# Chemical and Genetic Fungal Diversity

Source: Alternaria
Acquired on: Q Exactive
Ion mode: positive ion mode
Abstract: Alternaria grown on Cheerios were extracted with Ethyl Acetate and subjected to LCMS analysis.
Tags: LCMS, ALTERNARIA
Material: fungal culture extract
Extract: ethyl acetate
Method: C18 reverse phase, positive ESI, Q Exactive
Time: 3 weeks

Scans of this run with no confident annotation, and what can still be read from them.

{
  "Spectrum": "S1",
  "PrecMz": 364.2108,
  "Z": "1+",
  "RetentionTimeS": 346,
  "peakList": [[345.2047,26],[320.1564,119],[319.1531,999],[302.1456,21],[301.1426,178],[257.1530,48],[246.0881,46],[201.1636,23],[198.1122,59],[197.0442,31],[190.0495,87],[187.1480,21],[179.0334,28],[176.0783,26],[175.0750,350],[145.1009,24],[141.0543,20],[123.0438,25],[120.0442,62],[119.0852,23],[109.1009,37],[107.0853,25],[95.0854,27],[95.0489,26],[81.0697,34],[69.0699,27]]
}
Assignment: Ion formula probably C20H30NO5+.
Peak formulas, by exact mass: 175.0750 = C11H11O2+; 190.0495 = C10H8NO3+; 198.1122 = C10H16NO3+; 257.1530 = C17H21O2+; 301.1426 = C18H21O4+; 319.1531 = C18H23O5+

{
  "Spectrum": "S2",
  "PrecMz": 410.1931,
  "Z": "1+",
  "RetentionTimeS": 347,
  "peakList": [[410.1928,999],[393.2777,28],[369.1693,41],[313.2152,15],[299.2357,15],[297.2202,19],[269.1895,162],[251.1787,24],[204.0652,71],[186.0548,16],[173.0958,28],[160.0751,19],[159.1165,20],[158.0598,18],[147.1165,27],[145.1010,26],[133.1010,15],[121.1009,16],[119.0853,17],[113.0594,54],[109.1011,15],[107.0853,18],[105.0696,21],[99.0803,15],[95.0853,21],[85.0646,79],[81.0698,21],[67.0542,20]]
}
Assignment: Low-mass fragments fit 159.1165 C12H15+, 145.1010 C11H13+, 119.0853 C9H11+, 113.0594 C6H9O2+, 109.1011 C8H13+, 107.0853 C8H11+, 105.0696 C8H9+, 99.0803 C6H11O+, 95.0853 C7H11+, 85.0646 C5H9O+, 81.0698 C6H9+, 67.0542 C5H7+. Candidate ion formulas, none certain: C22H29NNaO5+ 0.09. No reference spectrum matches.

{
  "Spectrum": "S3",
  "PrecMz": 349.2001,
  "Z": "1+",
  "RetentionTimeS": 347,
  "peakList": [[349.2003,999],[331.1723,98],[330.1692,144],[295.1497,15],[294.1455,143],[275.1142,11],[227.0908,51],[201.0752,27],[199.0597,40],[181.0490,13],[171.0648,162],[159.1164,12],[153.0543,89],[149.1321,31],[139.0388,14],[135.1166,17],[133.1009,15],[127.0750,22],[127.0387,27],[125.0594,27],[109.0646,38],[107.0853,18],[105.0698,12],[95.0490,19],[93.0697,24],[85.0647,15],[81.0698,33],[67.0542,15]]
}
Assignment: Likely formula C20H28O5 ([M+H]+, ion C20H29O5+).
Peak formulas, by exact mass: 67.0542 = C5H7+; 81.0698 = C6H9+; 85.0647 = C5H9O+; 93.0697 = C7H9+; 95.0490 = C6H7O+; 105.0698 = C8H9+; 107.0853 = C8H11+; 109.0646 = C7H9O+; 125.0594 = C7H9O2+; 127.0387 = C6H7O3+; 127.0750 = C7H11O2+; 135.1166 = C10H15+; 139.0388 = C7H7O3+; 149.1321 = C11H17+; 153.0543 = C8H9O3+; 159.1164 = C12H15+; 171.0648 = C8H11O4+; 181.0490 = C9H9O4+; 199.0597 = C9H11O5+; 201.0752 = C9H13O5+; 227.0908 = C11H15O5+; 294.1455 = C16H22O5+•; 349.2003 = C20H29O5+ (precursor)

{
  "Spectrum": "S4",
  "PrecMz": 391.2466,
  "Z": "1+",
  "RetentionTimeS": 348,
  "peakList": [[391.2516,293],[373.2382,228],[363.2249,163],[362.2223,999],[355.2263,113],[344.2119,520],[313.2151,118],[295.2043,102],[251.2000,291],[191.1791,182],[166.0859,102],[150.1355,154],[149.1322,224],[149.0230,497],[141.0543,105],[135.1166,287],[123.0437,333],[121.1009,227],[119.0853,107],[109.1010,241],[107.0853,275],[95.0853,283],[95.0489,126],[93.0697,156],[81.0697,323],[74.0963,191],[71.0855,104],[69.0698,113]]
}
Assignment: Ion formula probably C23H35O5+.
Structure candidates for C23H34O5 [M+H]+, most likely first: C=C1CCCC2C1(C)CCC(C)C2(C)CC1C(=O)C(OC)=CC1(O)C(=O)OC 0.08; Dysidenone B, COC(=O)C1(O)C=C(OC)C(=O)C1CC1(C)CCC2(C)C(C)=CCCC2C1C 0.06; not listed 0.86
Peak formulas, by exact mass: 69.0698 = C5H9+; 71.0855 = C5H11+; 81.0697 = C6H9+; 93.0697 = C7H9+; 95.0489 = C6H7O+; 95.0853 = C7H11+; 107.0853 = C8H11+; 109.1010 = C8H13+; 119.0853 = C9H11+; 123.0437 = C7H7O2+; 135.1166 = C10H15+; 141.0543 = C7H9O3+; 149.0230 = C8H5O3+; 149.1322 = C11H17+; 191.1791 = C14H23+; 251.2000 = C16H27O2+; 295.2043 = C21H27O+; 313.2151 = C21H29O2+; 355.2263 = C23H31O3+; 391.2516 = C23H35O5+ (precursor)

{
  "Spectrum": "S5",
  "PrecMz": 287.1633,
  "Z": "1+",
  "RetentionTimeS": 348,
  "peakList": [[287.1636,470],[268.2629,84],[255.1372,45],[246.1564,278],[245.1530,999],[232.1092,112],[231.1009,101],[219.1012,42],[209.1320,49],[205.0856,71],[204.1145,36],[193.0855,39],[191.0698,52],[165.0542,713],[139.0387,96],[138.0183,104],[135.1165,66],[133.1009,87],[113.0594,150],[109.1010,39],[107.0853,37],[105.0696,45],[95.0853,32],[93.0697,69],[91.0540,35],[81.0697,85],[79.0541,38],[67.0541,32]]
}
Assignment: Likely formula C18H22O3 ([M+H]+, ion C18H23O3+).
Peak formulas, by exact mass: 81.0697 = C6H9+; 93.0697 = C7H9+; 105.0696 = C8H9+; 113.0594 = C6H9O2+; 135.1165 = C10H15+; 139.0387 = C7H7O3+; 165.0542 = C9H9O3+; 191.0698 = C11H11O3+; 205.0856 = C12H13O3+; 209.1320 = C16H17+; 219.1012 = C13H15O3+; 231.1009 = C14H15O3+; 232.1092 = C14H16O3+•; 245.1530 = C16H21O2+; 255.1372 = C17H19O2+; 287.1636 = C18H23O3+ (precursor)

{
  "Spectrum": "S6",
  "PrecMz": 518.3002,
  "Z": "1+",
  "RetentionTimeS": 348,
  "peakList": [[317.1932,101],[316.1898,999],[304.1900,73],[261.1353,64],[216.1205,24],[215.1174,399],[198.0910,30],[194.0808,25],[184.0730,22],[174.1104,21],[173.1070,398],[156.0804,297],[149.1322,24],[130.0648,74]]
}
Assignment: Low-mass fragments fit 173.1070 C11H13N2+, 156.0804 C11H10N+, 130.0648 C9H8N+. Candidate ion formulas, none certain: C31H40N3O4+ 0.48. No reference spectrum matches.

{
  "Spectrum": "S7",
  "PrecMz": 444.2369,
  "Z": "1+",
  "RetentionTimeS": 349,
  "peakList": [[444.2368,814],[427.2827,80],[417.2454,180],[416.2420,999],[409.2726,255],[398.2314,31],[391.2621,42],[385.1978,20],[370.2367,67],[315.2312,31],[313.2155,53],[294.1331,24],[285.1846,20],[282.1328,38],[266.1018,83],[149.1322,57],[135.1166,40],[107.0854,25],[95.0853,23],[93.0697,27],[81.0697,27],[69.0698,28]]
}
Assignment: Ion formula probably C25H34NO6+.
Peak formulas, by exact mass: 135.1166 = C10H15+; 149.1322 = C11H17+; 266.1018 = C13H16NO5+; 313.2155 = C21H29O2+; 370.2367 = C23H32NO3+; 416.2420 = C24H34NO5+; 444.2368 = C25H34NO6+ (precursor)

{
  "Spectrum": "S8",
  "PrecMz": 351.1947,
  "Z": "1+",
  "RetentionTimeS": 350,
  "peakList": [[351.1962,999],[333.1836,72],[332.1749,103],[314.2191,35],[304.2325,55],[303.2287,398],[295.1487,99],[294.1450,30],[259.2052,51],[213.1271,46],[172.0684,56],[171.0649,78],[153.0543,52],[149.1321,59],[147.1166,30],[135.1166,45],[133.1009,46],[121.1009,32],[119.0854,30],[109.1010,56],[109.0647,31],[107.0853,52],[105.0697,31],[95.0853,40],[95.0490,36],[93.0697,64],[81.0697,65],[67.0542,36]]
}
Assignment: Ion formula probably C23H27O3+. A better scan would help confirm this.
